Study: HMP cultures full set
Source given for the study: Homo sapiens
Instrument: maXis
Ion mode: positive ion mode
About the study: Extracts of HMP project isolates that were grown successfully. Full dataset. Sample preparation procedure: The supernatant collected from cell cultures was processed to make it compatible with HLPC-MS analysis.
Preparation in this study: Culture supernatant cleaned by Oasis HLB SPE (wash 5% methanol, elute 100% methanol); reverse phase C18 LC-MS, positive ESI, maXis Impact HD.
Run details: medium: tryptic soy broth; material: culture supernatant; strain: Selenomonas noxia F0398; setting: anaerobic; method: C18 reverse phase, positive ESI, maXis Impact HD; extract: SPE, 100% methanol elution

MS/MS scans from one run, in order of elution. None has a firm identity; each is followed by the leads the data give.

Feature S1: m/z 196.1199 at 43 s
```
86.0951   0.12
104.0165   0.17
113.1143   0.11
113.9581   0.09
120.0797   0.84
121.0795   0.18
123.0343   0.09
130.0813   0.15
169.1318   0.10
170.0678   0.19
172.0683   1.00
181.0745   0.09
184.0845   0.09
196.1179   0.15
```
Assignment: Small ions: 120.0797 C8H10N+, 86.0951 C5H12N+.

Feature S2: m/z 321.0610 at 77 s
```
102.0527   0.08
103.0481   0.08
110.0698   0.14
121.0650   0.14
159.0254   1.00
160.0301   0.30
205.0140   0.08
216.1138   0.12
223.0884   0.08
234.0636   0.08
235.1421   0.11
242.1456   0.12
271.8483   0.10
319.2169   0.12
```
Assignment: [M+Na]+ of C11H14N4O4S, probably 5'-Methylthioinosine, CSCC1OC(n2cnc3c(=O)[nH]cnc32)C(O)C1O. This ion alone may not settle the call. Estimated probability 0.79.
Peak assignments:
  205.0140 C6H6N4NaOS+
  121.0650 C8H9O+
  110.0698 C5H8N3+

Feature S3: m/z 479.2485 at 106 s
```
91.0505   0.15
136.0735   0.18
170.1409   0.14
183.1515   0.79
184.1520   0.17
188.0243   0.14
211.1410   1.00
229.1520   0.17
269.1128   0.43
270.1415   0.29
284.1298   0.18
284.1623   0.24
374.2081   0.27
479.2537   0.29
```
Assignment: Likely formula C23H34N4O7 ([M+H]+, ion C23H35N4O7+). Likely class: Polypeptides. This scan alone may not settle the call. Estimated probability 0.90.
Peak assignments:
  374.2081 C20H28N3O4+
  284.1623 C18H22NO2+
  270.1415 C12H20N3O4+
  269.1128 C12H17N2O5+
  229.1520 C11H21N2O3+
  136.0735 C6H8N4+•
  91.0505 C2H7N2O2+
